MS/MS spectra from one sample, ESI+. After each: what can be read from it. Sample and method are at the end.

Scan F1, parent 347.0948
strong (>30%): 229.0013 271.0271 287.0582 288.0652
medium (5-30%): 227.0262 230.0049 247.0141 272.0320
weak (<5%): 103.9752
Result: Ion formula probably C12H20NaO10+. This ion alone may not settle the call. Much of the strong signal is not assigned to this ion. tR 0.4 min.

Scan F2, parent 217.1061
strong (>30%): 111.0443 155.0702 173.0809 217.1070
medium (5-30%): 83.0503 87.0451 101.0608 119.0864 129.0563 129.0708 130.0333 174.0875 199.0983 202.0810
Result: Ion formula probably C10H17O5+. This ion alone may not settle the call. tR 0.5 min.
Peaks: m/z 87.0451 C4H7O2+; m/z 101.0608 C5H9O2+; m/z 111.0443 C6H7O2+; m/z 119.0864 C9H11+ (CH6O5 lost); m/z 155.0702 C8H11O3+ (C2H6O2 lost); m/z 173.0809 C8H13O4+ (C2H4O lost); m/z 217.1070 C10H17O5+ (precursor)

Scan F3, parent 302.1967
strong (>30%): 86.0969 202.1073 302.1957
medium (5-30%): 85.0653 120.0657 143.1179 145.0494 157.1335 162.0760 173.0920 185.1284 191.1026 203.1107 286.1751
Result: Ion formula probably C15H28NO5+. A better scan would help confirm this. tR 0.6 min.
Peaks: m/z 85.0653 C5H9O+; m/z 86.0969 C5H12N+; m/z 120.0657 C4H10NO3+; m/z 145.0494 C6H9O4+; m/z 162.0760 C6H12NO4+; m/z 202.1073 C9H16NO4+; m/z 302.1957 C15H28NO5+ (precursor)
Ranked candidates for C15H27NO5 [M+H]+: CC1(C)CC(OC(=O)CCC(=O)O)CC(C)(C)N1CCO 50%; none of these 50%

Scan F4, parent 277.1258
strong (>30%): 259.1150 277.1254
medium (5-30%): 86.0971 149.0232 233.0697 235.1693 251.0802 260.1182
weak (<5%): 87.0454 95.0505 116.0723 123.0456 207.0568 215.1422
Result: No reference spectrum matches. Ranked ion formulas (unconfirmed): C16H21O2S+ (score 0.12, explains 22%). Mass differences fit H2O to 259.1150. Small ions: 86.0971 C5H12N+. tR 0.7 min.

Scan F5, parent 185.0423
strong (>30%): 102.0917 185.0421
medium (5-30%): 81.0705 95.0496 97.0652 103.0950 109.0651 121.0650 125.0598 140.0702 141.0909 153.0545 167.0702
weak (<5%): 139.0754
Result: Ion formula C6H10NaO5+; adduct and structure open. This ion alone may not settle the call. Much of the strong signal is not assigned to this ion. tR 0.7 min.

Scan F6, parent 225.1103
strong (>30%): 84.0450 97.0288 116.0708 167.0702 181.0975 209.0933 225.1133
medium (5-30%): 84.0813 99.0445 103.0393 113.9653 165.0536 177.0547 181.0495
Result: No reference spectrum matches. Formula: undetermined. Small ions: 116.0708 C5H10NO2+, 103.0393 C4H7O3+, 99.0445 C5H7O2+, 84.0813 C5H10N+. Possible markers: 84.0813 (lysine or pipecolate immonium). tR 0.6 min.

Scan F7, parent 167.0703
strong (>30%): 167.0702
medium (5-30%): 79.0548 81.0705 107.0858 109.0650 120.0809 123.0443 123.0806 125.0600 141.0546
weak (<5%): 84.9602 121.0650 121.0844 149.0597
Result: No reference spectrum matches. Formula: undetermined. Mass differences fit C2H2O to 125.0600, CO2 to 123.0806, CH2O2 to 121.0650, C3H2O3 to 81.0705. Small ions: 125.0600 C7H9O2+, 123.0806 C8H11O+, 123.0443 C7H7O2+, 121.0650 C8H9O+, 109.0650 C7H9O+, 107.0858 C8H11+, 81.0705 C6H9+, 79.0548 C6H7+. tR 0.8 min.

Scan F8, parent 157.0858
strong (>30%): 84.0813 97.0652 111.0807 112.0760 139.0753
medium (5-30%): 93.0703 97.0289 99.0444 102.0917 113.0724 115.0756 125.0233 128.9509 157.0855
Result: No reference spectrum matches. Formula: undetermined. Mass differences fit H2O to 139.0753, C2H2O to 115.0756, CH2O2 to 111.0807, C2H4O2 to 97.0652. Small ions: 115.0756 C6H11O2+, 112.0760 C6H10NO+, 111.0807 C7H11O+, 99.0444 C5H7O2+, 97.0652 C6H9O+, 97.0289 C5H5O2+, 93.0703 C7H9+, 84.0813 C5H10N+. Possible markers: 84.0813 (lysine or pipecolate immonium). tR 0.5 min.

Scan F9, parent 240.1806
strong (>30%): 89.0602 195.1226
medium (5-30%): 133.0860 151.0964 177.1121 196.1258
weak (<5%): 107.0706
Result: Likely 3,6,9,12-Tetraoxatetradecan-1-ol, CCOCCOCCOCCOCCO (C10H22O5, [M+NH4]+). Class: Organooxygen compounds. tR 0.6 min.
Peaks: m/z 89.0602 C4H9O2+; m/z 107.0706 C4H11O3+; m/z 151.0964 C6H15O4+ (C4H11NO lost); m/z 177.1121 C8H17O4+ (C2H9NO lost); m/z 195.1226 C8H19O5+ (C2H7N lost)
Ranked candidates for C10H22O5 [M+NH4]+: 3,6,9,12-Tetraoxatetradecan-1-ol, CCOCCOCCOCCOCCO 73%; none of these 27%

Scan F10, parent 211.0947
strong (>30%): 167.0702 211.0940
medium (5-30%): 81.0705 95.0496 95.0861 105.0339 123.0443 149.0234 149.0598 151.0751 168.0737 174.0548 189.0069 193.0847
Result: Ion formula probably C9H16NaO4+. The call may need more than this one scan. tR 0.8 min.

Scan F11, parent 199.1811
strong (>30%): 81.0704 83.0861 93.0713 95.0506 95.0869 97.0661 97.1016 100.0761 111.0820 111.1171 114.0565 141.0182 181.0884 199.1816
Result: Ion formula probably C11H23N2O+. This ion alone may not settle the call. tR 0.5 min.

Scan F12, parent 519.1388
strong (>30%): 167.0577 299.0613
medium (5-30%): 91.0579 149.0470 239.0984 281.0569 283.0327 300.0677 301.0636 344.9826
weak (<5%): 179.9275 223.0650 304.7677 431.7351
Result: Likely siloxane background ion. tR 0.5 min.

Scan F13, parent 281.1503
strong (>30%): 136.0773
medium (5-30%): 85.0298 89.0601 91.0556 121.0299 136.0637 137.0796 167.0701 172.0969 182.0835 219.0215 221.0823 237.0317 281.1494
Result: Ion C14H21N2O4+, likely [M+H]+ of C14H20N2O4; structure open. Much of the strong signal is not assigned to this ion. tR 0.8 min.

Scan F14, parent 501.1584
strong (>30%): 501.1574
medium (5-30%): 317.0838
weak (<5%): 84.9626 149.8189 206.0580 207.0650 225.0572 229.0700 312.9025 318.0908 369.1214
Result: [M+Na]+ of C20H30O13; a weak lead is COc1cc(OC)c(OC2OC(COC3OCC(O)(CO)C3O)C(O)C(O)C2O)c(OC)c1 or something close to it. Class: Organooxygen compounds. tR 0.7 min.
Peaks: m/z 206.0580 C11H10O4+•; m/z 207.0650 C11H11O4+; m/z 317.0838 C11H18NaO9+; m/z 501.1574 C20H30NaO13+ (precursor)

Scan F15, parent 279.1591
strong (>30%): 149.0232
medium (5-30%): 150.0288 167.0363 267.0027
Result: [M+H]+ of C16H22O4; a weak lead is Dibutyl phthalate, CCCCOC(=O)c1ccccc1C(=O)OCCCC or something close to it. Class: Benzene and substituted derivatives. A better scan would help confirm this. tR 0.5 min.
Peaks: m/z 149.0232 C8H5O3+
Ranked candidates for C16H22O4 [M+H]+: Dibutyl phthalate, CCCCOC(=O)c1ccccc1C(=O)OCCCC 63%; Diisobutyl phthalate, CC(C)COC(=O)c1ccccc1C(=O)OCC(C)C 7%; none of these 30%

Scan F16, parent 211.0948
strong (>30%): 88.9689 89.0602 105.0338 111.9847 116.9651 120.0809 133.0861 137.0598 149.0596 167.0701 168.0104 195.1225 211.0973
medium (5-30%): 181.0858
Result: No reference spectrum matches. Formula: undetermined. Mass differences fit CH2O to 181.0858. Small ions: 120.0809 C8H10N+, 89.0602 C4H9O2+. Possible markers: 120.0809 (phenylalanine immonium), 89.0602 (polyethylene glycol unit). tR 0.6 min.

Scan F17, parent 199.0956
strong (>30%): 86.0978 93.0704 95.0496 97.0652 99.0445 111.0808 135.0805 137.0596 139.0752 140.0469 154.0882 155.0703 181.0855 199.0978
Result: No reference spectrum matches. Formula: undetermined. Mass differences fit H2O to 181.0855, C2H4O2 to 139.0752, CH2O2 + H2O to 135.0805. Small ions: 155.0703 C8H11O3+, 135.0805 C9H11O+, 111.0808 C7H11O+, 99.0445 C5H7O2+, 97.0652 C6H9O+, 95.0496 C6H7O+, 93.0704 C7H9+. tR 0.6 min.

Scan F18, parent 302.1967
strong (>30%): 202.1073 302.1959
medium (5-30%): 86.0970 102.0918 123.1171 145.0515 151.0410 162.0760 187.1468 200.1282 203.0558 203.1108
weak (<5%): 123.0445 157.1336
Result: [M+H]+ of C15H27NO5; best candidate, uncertain: CC1(C)CC(OC(=O)CCC(=O)O)CC(C)(C)N1CCO. A better scan would help confirm this. tR 0.7 min.
Peaks: m/z 86.0970 C5H12N+; m/z 102.0918 C5H12NO+; m/z 123.0445 C7H7O2+; m/z 123.1171 C9H15+; m/z 145.0515 C9H7NO+•; m/z 162.0760 C6H12NO4+; m/z 200.1282 C10H18NO3+; m/z 202.1073 C9H16NO4+; m/z 302.1959 C15H28NO5+ (precursor)
Ranked candidates for C15H27NO5 [M+H]+: CC1(C)CC(OC(=O)CCC(=O)O)CC(C)(C)N1CCO 57%; none of these 43%

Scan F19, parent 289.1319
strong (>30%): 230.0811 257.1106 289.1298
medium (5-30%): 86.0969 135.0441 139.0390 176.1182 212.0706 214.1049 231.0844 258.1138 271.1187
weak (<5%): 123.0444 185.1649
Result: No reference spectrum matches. Formula: undetermined. Small ions: 139.0390 C7H7O3+, 123.0444 C7H7O2+, 86.0969 C5H12N+. Possible markers: 86.0969 (leucine or isoleucine immonium). tR 0.7 min.

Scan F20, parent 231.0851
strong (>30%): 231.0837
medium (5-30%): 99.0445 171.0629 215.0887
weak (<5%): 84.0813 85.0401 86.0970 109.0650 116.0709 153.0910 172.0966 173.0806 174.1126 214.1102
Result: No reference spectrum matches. Formula: undetermined. Small ions: 109.0650 C7H9O+, 99.0445 C5H7O2+, 85.0401 C3H5N2O+, 84.0813 C5H10N+. Possible markers: 84.0813 (lysine or pipecolate immonium). tR 0.5 min.

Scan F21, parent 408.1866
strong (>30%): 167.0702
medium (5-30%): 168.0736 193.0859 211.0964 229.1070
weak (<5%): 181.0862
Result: [M+NH4]+ of C17H26O10; a weak lead is COc1cc(CC(O)CO)cc(OC)c1OC1OC(CO)C(O)C(O)C1O or something close to it. tR 0.8 min.
Peaks: m/z 167.0702 C9H11O3+; m/z 193.0859 C11H13O3+; m/z 211.0964 C11H15O4+; m/z 229.1070 C11H17O5+
Ranked candidates for C17H26O10 [M+NH4]+: COc1cc(CC(O)CO)cc(OC)c1OC1OC(CO)C(O)C(O)C1O 53%; Todatriol glucoside, COc1cc(CC(O)COC2OC(CO)C(O)C(O)C2O)cc(O)c1OC 10%; COc1cc(CC(O)COC2OC(CO)C(O)C(O)C2O)cc(OC)c1O 6%; none of these 31%

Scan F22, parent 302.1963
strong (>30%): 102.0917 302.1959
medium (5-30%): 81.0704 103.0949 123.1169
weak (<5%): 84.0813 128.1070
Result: [M+H]+ of C15H27NO5; best candidate, uncertain: CC1(C)CC(OC(=O)CCC(=O)O)CC(C)(C)N1CCO. tR 0.7 min.
Peaks: m/z 81.0704 C6H9+; m/z 102.0917 C5H12NO+; m/z 123.1169 C9H15+; m/z 302.1959 C15H28NO5+ (precursor)
Ranked candidates for C15H27NO5 [M+H]+: CC1(C)CC(OC(=O)CCC(=O)O)CC(C)(C)N1CCO 66%; CC1(C)CC(O)CC(C)(C)N1CCOC(=O)CCC(=O)O 5%; CCON1C(C)(C)CC(OC(=O)CCC(=O)O)CC1(C)C 4%; CC(O)N1C(C)(C)CC(OC(=O)CCC(=O)O)CC1(C)C 3%; none of these 22%

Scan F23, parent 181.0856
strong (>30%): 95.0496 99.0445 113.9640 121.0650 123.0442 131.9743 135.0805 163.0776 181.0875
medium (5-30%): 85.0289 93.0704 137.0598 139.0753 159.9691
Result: Ion formula probably C10H13O3+. tR 0.8 min.
Peaks: m/z 85.0289 C4H5O2+ (C6H8O lost); m/z 93.0704 C7H9+ (C3H4O3 lost); m/z 95.0496 C6H7O+ (C4H6O2 lost); m/z 99.0445 C5H7O2+ (C5H6O lost); m/z 121.0650 C8H9O+ (C2H4O2 lost); m/z 123.0442 C7H7O2+ (C3H6O lost); m/z 135.0805 C9H11O+ (CH2O2 lost); m/z 137.0598 C8H9O2+ (C2H4O lost); m/z 139.0753 C8H11O2+ (C2H2O lost); m/z 181.0875 C10H13O3+ (precursor)

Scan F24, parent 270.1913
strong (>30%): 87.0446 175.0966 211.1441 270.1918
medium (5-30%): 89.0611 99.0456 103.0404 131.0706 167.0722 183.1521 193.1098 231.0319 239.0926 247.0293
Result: Ion C11H28NO6+, likely [M+NH4]+ of C11H24O6; structure open. A better scan would help confirm this. tR 0.8 min.
Peaks: m/z 87.0446 C4H7O2+; m/z 131.0706 C6H11O3+; m/z 175.0966 C8H15O4+ (C3H13NO2 lost); m/z 270.1918 C11H28NO6+ (precursor)

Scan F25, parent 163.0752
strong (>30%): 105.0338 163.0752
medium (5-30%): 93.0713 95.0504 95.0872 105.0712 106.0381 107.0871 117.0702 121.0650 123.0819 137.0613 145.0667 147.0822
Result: Ion C10H11O2+, likely [M+H]+ of C10H10O2; structure open. A better scan would help confirm this. tR 0.5 min.
Peaks: m/z 105.0338 C7H5O+ (C3H6O lost); m/z 117.0702 C9H9+ (CH2O2 lost); m/z 121.0650 C8H9O+ (C2H2O lost); m/z 163.0752 C10H11O2+ (precursor)
Ranked candidates for C10H10O2 [M+H]+: Benzoylacetone, CC(=O)CC(=O)c1ccccc1 29%; Allyl benzoate, C=CCOC(=O)c1ccccc1 22%; 3-(4-methylpent-3-en-1-ynyl)-2H-furan-5-one, CC(C)=CC#CC1=CC(=O)OC1 5%; none of these 44%

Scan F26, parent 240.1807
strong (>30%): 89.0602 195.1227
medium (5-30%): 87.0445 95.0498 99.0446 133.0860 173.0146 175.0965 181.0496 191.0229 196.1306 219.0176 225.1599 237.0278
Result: Likely 3,6,9,12-Tetraoxatetradecan-1-ol, CCOCCOCCOCCOCCO (C10H22O5, [M+NH4]+). A better scan would help confirm this. tR 0.7 min.
Peaks: m/z 87.0445 C4H7O2+; m/z 89.0602 C4H9O2+; m/z 95.0498 C6H7O+; m/z 99.0446 C5H7O2+; m/z 195.1227 C8H19O5+ (C2H7N lost)
Ranked candidates for C10H22O5 [M+NH4]+: 3,6,9,12-Tetraoxatetradecan-1-ol, CCOCCOCCOCCOCCO 72%; none of these 28%

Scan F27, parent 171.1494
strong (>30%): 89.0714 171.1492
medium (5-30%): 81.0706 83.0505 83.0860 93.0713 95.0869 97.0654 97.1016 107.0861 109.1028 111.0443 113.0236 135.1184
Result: Ion C9H19N2O+, likely [M+H]+ of C9H18N2O; structure open. tR 0.4 min.
Peaks: m/z 81.0706 C6H9+ (C3H10N2O lost); m/z 83.0860 C6H11+ (C3H8N2O lost); m/z 89.0714 C3H9N2O+ (C6H10 lost); m/z 97.0654 C6H9O+ (C3H10N2 lost); m/z 97.1016 C7H13+ (C2H6N2O lost); m/z 107.0861 C8H11+ (CH8N2O lost); m/z 171.1492 C9H19N2O+ (precursor)
Ranked candidates for C9H18N2O [M+H]+: 3-Cyclohexyl-1,1-dimethylurea, CN(C)C(=O)NC1CCCCC1 24%; 1-Cyclohexyl-3-ethylurea, CCNC(=O)NC1CCCCC1 5%; none of these 71%

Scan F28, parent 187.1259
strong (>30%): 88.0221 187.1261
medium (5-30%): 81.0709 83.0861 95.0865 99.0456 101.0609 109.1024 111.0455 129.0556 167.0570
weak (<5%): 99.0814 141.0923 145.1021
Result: Likely 3-cyclohexyl-1,1-dimethylthiourea, CN(C)C(=S)NC1CCCCC1 (C9H18N2S, [M+H]+). A better scan would help confirm this. tR 0.5 min.
Peaks: m/z 81.0709 C6H9+; m/z 83.0861 C6H11+; m/z 88.0221 C3H6NS+ (C6H13N lost); m/z 95.0865 C7H11+ (C2H8N2S lost); m/z 187.1261 C9H19N2S+ (precursor)
Ranked candidates for C9H18N2S [M+H]+: 3-cyclohexyl-1,1-dimethylthiourea, CN(C)C(=S)NC1CCCCC1 71%; none of these 29%

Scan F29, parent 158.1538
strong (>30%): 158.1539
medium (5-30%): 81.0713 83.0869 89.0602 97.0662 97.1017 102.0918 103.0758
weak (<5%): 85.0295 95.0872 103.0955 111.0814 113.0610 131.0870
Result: Ion C9H20NO+, likely [M+H]+ of C9H19NO; structure open. tR 0.4 min.

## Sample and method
Source given for the study: environmental samples
MS platform: Q-Exactive
Preparation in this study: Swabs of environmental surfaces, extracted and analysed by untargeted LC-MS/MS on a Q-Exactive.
Material: environmental swab
Setting: human habitat
Study: MS Human Habitat Group 2
Keywords: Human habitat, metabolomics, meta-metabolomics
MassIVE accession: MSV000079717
